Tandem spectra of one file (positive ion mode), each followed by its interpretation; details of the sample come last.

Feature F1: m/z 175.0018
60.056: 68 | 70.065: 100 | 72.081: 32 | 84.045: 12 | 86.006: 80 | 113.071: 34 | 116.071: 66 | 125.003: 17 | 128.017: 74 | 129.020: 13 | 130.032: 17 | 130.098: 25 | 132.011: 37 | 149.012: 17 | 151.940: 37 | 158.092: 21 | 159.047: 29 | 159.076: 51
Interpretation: Unassigned. Eluted at 53 s.

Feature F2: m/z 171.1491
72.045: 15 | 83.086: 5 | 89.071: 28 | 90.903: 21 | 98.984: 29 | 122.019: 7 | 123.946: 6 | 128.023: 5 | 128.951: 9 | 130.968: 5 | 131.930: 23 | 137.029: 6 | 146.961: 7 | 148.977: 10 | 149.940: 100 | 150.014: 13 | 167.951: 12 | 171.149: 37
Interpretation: Tentative composition C9H19N2O+. Much of the strong signal is not assigned to this ion. Eluted at 54 s.

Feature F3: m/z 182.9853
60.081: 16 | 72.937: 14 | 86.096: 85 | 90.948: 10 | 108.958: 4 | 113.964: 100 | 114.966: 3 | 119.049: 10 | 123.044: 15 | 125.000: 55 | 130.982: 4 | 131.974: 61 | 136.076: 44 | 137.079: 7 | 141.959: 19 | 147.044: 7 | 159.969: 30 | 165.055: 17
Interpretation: Reads as iron adduct ion (FeC5H7N2O2+). (p = 0.93). Eluted at 54 s.

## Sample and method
Organism or sample type: Mus musculus
Instrument: Q-Exactive
Preparation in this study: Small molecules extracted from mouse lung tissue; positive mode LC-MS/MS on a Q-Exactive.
Treatment: air control
Time: 4 weeks
Latitude and longitude as deposited: 32.84 N, 117.26 W
Material: lung tissue
Genotype: LDLR knockout
Medium: high-fat diet
Setting: On counter
Method: positive mode LC-MS/MS, Q-Exactive
Project: Mouse Lung Tissue Extract
Accession: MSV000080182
